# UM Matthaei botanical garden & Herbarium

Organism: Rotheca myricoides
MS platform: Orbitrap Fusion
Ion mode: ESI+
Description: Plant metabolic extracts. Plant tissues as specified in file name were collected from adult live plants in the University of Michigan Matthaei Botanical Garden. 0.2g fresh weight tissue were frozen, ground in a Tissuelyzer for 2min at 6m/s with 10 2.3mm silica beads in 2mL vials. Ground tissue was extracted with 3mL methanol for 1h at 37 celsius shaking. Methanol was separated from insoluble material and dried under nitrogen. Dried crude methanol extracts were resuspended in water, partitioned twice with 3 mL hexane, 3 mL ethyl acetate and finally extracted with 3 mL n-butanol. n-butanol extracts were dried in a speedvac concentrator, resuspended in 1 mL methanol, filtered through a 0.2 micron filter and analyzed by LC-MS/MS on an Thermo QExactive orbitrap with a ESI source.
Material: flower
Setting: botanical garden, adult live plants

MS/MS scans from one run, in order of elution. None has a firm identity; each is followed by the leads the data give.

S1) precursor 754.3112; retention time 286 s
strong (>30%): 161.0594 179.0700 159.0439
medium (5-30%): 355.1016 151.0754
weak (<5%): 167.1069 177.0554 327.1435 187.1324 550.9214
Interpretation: Formula candidates: C32H52NO19+ (85% of fragment height). Top candidate: [M+NH4]+ of C32H48O19. If C32H52NO19+: main product ions: 355.1016 C16H19O9+, 179.0700 C10H11O3+, 161.0594 C10H9O2+, 159.0439 C10H7O2+, 151.0754 C9H11O2+. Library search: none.

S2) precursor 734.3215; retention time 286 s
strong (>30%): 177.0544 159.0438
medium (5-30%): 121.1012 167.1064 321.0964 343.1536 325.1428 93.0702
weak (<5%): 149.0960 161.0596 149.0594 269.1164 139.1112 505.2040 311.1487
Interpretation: Formula candidates: C33H52NO17+ (95% of fragment height). Top candidate: [M+NH4]+ of C33H48O17. If C33H52NO17+: assigned ions: 343.1536 C20H23O5+, 325.1428 C20H21O4+, 321.0964 C16H17O7+, 177.0544 C10H9O3+, 167.1064 C10H15O2+, 159.0438 C10H7O2+, 149.0960 C10H13O+, 121.1012 C9H13+, 93.0702 C7H9+. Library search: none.

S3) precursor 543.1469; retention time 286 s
strong (>30%): 543.1467 [precursor] 381.0937 [C19H18NaO7+]
medium (5-30%): 199.0363 [C10H8NaO3+] 217.0468 [C10H10NaO4+] 235.0573 [C10H12NaO5+] 169.0259 [C9H6NaO2+] 379.0992 [C16H20NaO9+] 281.0991 [C12H18NaO6+] 161.0596 [C10H9O2+] 363.0829 [C19H16NaO6+]
weak (<5%): 185.0419 [C6H10NaO5+] 353.0988 [C18H18NaO6+] 335.0875 147.0439 120.9896 187.0360 179.0698 171.0417
Interpretation: [M+Na]+ of C25H28O12; a weak lead is C=C1C(OC(=O)C=Cc2ccc(O)cc2)CC2(O)C(C=O)=COC(OC3OC(CO)C(O)C(O)C3O)C12 or something close to it. Confidence 0.52.
Chance of each structure for C25H28O12 [M+Na]+: 0.32 C=C1C(OC(=O)C=Cc2ccc(O)cc2)CC2(O)C(C=O)=COC(OC3OC(CO)C(O)C(O)C3O)C12; 0.06 O=C(C=Cc1ccc(O)cc1)OCC1=CCC2C(C(=O)O)=COC(OC3OC(CO)C(O)C(O)C3O)C12; 0.62 none of these

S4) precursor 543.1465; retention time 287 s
strong (>30%): 543.1467 [precursor] 381.0938 [C19H18NaO7+]
medium (5-30%): 199.0362 [C10H8NaO3+] 217.0469 [C10H10NaO4+] 379.0992 [C16H20NaO9+] 169.0258 [C9H6NaO2+] 235.0572 [C10H12NaO5+] 281.0996 [C12H18NaO6+] 363.0835 [C19H16NaO6+]
weak (<5%): 185.0419 [C6H10NaO5+] 353.0982 [C18H18NaO6+] 187.0362 [C9H8NaO3+] 171.0411 120.9896 147.0439 335.0884 203.0523
Interpretation: [M+Na]+ of C25H28O12; a weak lead is C=C1C(OC(=O)C=Cc2ccc(O)cc2)CC2(O)C(C=O)=COC(OC3OC(CO)C(O)C(O)C3O)C12 or something close to it. Confidence 0.52.
Chance of each structure for C25H28O12 [M+Na]+: 0.32 C=C1C(OC(=O)C=Cc2ccc(O)cc2)CC2(O)C(C=O)=COC(OC3OC(CO)C(O)C(O)C3O)C12; 0.06 O=C(C=Cc1ccc(O)cc1)OCC1=CCC2C(C(=O)O)=COC(OC3OC(CO)C(O)C(O)C3O)C12; 0.62 none of these

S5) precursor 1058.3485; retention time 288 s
strong (>30%): 159.0438 [C10H7O2+] 323.0907 [C19H15O5+]
medium (5-30%): 177.0544 [C10H9O3+] 147.0439 [C9H7O2+]
weak (<5%): 195.0649 149.0598 165.0547
Interpretation: [2M+NH4]+ of C25H28O12; a weak lead is C=C1C(OC(=O)C=Cc2ccc(O)cc2)CC2(O)C(C=O)=COC(OC3OC(CO)C(O)C(O)C3O)C12 or something close to it. This ion alone may not settle the call. Confidence 0.51.

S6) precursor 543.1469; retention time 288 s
strong (>30%): 199.0363 [C10H8NaO3+] 217.0468 [C10H10NaO4+] 543.1468 [precursor] 379.0992 [C16H20NaO9+] 381.0937 [C19H18NaO7+]
medium (5-30%): 363.0833 [C19H16NaO6+] 281.0995 [C12H18NaO6+] 169.0258 [C9H6NaO2+] 185.0418 [C6H10NaO5+] 120.9896 [C4H2NaO3+]
weak (<5%): 203.0525 [C6H12NaO6+] 189.0516 [C9H10NaO3+] 235.0575 [C10H12NaO5+] 147.0439 335.0875 187.0365 397.1093
Interpretation: [M+Na]+ of C25H28O12; a weak lead is C=C1C(OC(=O)C=Cc2ccc(O)cc2)CC2(O)C(C=O)=COC(OC3OC(CO)C(O)C(O)C3O)C12 or something close to it. Confidence 0.52.
Chance of each structure for C25H28O12 [M+Na]+: 0.32 C=C1C(OC(=O)C=Cc2ccc(O)cc2)CC2(O)C(C=O)=COC(OC3OC(CO)C(O)C(O)C3O)C12; 0.06 O=C(C=Cc1ccc(O)cc1)OCC1=CCC2C(C(=O)O)=COC(OC3OC(CO)C(O)C(O)C3O)C12; 0.62 none of these

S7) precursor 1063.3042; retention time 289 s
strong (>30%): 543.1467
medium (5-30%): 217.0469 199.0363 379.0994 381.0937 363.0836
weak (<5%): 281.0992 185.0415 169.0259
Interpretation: The ion is C50H56NaO24+. Some main peaks are unassigned, so the spectrum may be mixed.

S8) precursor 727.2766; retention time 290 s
strong (>30%): 727.2760 [precursor] 547.2144 [C26H36NaO11+]
medium (5-30%): 371.1664 [C16H28NaO8+] 565.2195 369.1523 [C16H26NaO8+] 529.2034 [C26H34NaO10+]
weak (<5%): 381.1129 [C25H17O4+] 521.2349 [C25H38NaO10+] 433.2529 680.5420 142.0105 183.2120 256.2090 88.1058
Interpretation: Likely formula C32H48O17 ([M+Na]+, ion C32H48NaO17+). A better scan would help confirm this. Confidence 0.86.

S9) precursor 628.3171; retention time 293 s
strong (>30%): 177.0544 [C10H9O3+] 299.0910 [C17H15O5+]
medium (5-30%): 195.0649 [C10H11O4+] 105.0337 [C7H5O+] 149.0595 [C9H9O2+] 133.0494 [C5H9O4+] 115.0390 [C5H7O3+] 85.0288 [C4H5O2+] 145.0495 [C6H9O4+] 81.0704 [C6H9+] 167.0701 [C9H11O3+] 97.0287 [C5H5O2+] 73.0289 [C3H5O2+]
weak (<5%): 127.0391 [C6H7O3+] 159.0441 137.1323 163.0597 69.0340
Interpretation: Best ion formula, uncertain: C27H50NO15+. Confidence 0.64.

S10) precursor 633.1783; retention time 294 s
strong (>30%): 633.1779 [precursor] 335.0942 [C11H20NaO10+]
medium (5-30%): 317.0837 [C11H18NaO9+] 511.1413 [C21H28NaO13+] 493.1309 [C21H26NaO12+]
weak (<5%): 321.0728 [C17H14NaO5+] 217.0471 [C10H10NaO4+] 467.1518 [C20H28NaO11+] 339.0835 [C17H16NaO6+] 589.1890 [C27H34NaO13+] 615.1664 [C28H32NaO14+] 495.1315 199.0360 275.0736 501.1353 377.1046 465.1340
Interpretation: Likely formula C28H34O15 ([M+Na]+, ion C28H34NaO15+). Confidence 1.00.
Chance of each structure for C28H34O15 [M+Na]+: 0.25 O=C(O)C1=COC(OC2OC(COC3OCC(O)C(O)C3O)C(O)C(O)C2O)C2=C(COC(=O)c3ccccc3)CCC12; 0.75 none of these

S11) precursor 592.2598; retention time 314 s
strong (>30%): 161.0595 [C10H9O2+] 179.0700 [C10H11O3+]
medium (5-30%): 151.0752 [C9H11O2+]
weak (<5%): 355.1013 205.0350 159.0285
Interpretation: Likely formula C26H38O14 ([M+NH4]+, ion C26H42NO14+). A better scan would help confirm this. Confidence 0.85.

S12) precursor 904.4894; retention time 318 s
strong (>30%): 362.2531 [C18H36NO6+]
medium (5-30%): 344.2427 [C18H34NO5+] 298.2370 [C17H32NO3+]
weak (<5%): 280.2265 74.0243 316.2474 255.1949
Interpretation: Best ion formula, uncertain: C44H74NO18+. A better scan would help confirm this. Confidence 0.51.

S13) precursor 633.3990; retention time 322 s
strong (>30%): 451.3199 [C30H43O3+] 405.3146 [C29H41O+] 469.3309 [C30H45O4+] 85.0288 [C4H5O2+] 433.3087 423.3271 [C29H43O2+] 187.1475 [C14H19+] 217.1582 [C15H21O+] 203.1792 [C15H23+] 235.1683 [C15H23O2+] 201.1635 [C15H21+] 71.0496 [C4H7O+] 189.1639 [C14H21+]
medium (5-30%): 159.1165 [C12H15+] 199.1479 [C15H19+] 129.0543 [C6H9O3+] 387.3020 393.2732
Interpretation: Likely formula C36H56O9 ([M+H]+, ion C36H57O9+). Confidence 0.76.

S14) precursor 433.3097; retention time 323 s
strong (>30%): 433.3095 [precursor]
medium (5-30%): 271.0597 387.3042 [C29H39+] 199.1479 [C15H19+] 197.1322 [C15H17+] 175.1481 [C13H19+] 211.1481 [C16H19+] 173.1325 [C13H17+] 119.0859 [C9H11+] 201.1631 [C15H21+] 213.1630 [C16H21+]
weak (<5%): 161.1324 [C12H17+] 189.1637 [C14H21+] 187.1484 [C14H19+] 157.1010 [C12H13+] 133.1009 [C10H13+] 109.1013 [C8H13+] 239.1788 [C18H23+]
Interpretation: The ion is C30H41O2+. Confidence 0.99.

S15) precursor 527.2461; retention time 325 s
strong (>30%): 527.2456 [precursor]
medium (5-30%): 483.2557 [C23H40NaO9+] 509.2344 [C24H38NaO10+] 289.0527 [C9H14NaO9+] 465.2427 279.1940 [C15H28NaO3+] 441.2467 [C21H38NaO8+]
weak (<5%): 245.0632 [C8H14NaO7+] 261.1820 [C15H26NaO2+] 271.0402 460.9070 202.0383 268.8326
Interpretation: Likely formula C24H40O11 ([M+Na]+, ion C24H40NaO11+). Confidence 0.73.

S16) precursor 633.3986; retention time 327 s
strong (>30%): 451.3201 [C30H43O3+] 405.3151 [C29H41O+] 469.3304 [C30H45O4+] 85.0289 [C4H5O2+] 433.3094 217.1586 [C15H21O+] 423.3257 [C29H43O2+] 71.0497 [C4H7O+] 235.1688 [C15H23O2+] 187.1479 [C14H19+] 201.1635 [C15H21+] 159.1168 [C12H15+]
medium (5-30%): 203.1793 [C15H23+] 189.1635 [C14H21+] 199.1481 [C15H19+] 247.1691 [C16H23O2+] 387.3050 129.0545 [C6H9O3+]
Interpretation: Likely formula C36H56O9 ([M+H]+, ion C36H57O9+). Confidence 0.76.

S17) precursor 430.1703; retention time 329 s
strong (>30%): 127.0389 [C6H7O3+] 85.0288 [C4H5O2+] 145.0493 [C6H9O4+] 105.0185 [C3H5O4+] 159.0286 [C6H7O5+] 109.0286 [C6H5O2+]
medium (5-30%): 97.0287 [C5H5O2+] 231.0497 [C9H11O7+] 99.0444 [C5H7O2+] 108.0446 87.0081 [C3H3O3+] 69.0341 [C4H5O+] 81.0339 [C5H5O+] 147.0289 [C5H7O5+] 73.0290 [C3H5O2+] 248.0756 [C9H14NO7+] 126.0552 189.0904 [C12H13O2+]
Interpretation: [M+NH4]+ of C19H24O10; a weak lead is C=CCc1ccc(OC2OC(COC(=O)CC(=O)O)C(O)C(O)C2O)c(OC)c1 or something close to it. Confidence 0.50.
Chance of each structure for C19H24O10 [M+NH4]+: 0.26 C=CCc1ccc(OC2OC(COC(=O)CC(=O)O)C(O)C(O)C2O)c(OC)c1; 0.74 none of these

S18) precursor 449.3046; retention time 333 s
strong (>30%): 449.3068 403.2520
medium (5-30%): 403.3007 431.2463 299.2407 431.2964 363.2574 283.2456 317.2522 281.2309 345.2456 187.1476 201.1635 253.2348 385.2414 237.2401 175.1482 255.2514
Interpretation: Best ion formula, uncertain: C30H41O3+. A better scan would help confirm this.

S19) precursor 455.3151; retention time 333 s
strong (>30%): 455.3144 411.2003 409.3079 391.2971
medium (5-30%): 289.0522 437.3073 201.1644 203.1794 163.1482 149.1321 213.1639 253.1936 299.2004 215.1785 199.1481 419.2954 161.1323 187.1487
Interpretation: The ion is C29H43O4+. A better scan would help confirm this.

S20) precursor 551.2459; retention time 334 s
strong (>30%): 367.1357 [C16H24NaO8+]
medium (5-30%): 203.0523 [C6H12NaO6+] 551.2457 [precursor]
Interpretation: Best ion formula, uncertain: C26H40NaO11+. Confidence 0.85.

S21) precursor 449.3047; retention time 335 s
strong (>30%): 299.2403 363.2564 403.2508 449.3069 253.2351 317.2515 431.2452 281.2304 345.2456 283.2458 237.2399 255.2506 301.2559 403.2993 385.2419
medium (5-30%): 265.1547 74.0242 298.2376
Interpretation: Best ion formula, uncertain: C30H41O3+. A better scan would help confirm this. Some main peaks are unassigned, so the spectrum may be mixed.

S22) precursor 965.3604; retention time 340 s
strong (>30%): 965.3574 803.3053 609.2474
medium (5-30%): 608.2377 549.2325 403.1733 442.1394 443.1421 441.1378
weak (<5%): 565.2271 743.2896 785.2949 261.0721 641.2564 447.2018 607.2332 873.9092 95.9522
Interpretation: The ion is C44H62NaO22+. A better scan would help confirm this.

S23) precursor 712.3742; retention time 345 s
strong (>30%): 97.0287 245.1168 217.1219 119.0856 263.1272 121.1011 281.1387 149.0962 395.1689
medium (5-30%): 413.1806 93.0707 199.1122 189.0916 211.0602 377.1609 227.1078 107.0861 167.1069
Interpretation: Small ions: 167.1069 C10H15O2+, 149.0962 C10H13O+, 121.1011 C9H13+, 119.0856 C9H11+, 107.0861 C8H11+, 97.0287 C5H5O2+. No confident formula. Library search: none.

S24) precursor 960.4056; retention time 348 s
strong (>30%): 159.0439 [C10H7O2+] 329.1742 [C20H25O4+]
medium (5-30%): 161.0595 [C10H9O2+] 179.0701 [C10H11O3+] 345.1689 [C20H25O5+]
weak (<5%): 347.1842 327.1583 177.0540
Interpretation: Best ion formula, uncertain: C44H66NO22+. Confidence 0.51.

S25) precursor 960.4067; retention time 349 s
strong (>30%): 161.0595 [C10H9O2+] 159.0439 [C10H7O2+] 329.1743 [C20H25O4+] 179.0701 [C10H11O3+] 345.1691 [C20H25O5+]
medium (5-30%): 177.0541 [C10H9O3+] 175.0393 [C10H7O3+] 347.1825 327.1592 [C20H23O4+] 523.2299
weak (<5%): 471.1677 585.5583 299.1631 151.0757 800.2324 68.9253 261.8028 156.9211
Interpretation: Best ion formula, uncertain: C44H66NO22+. Confidence 0.51.
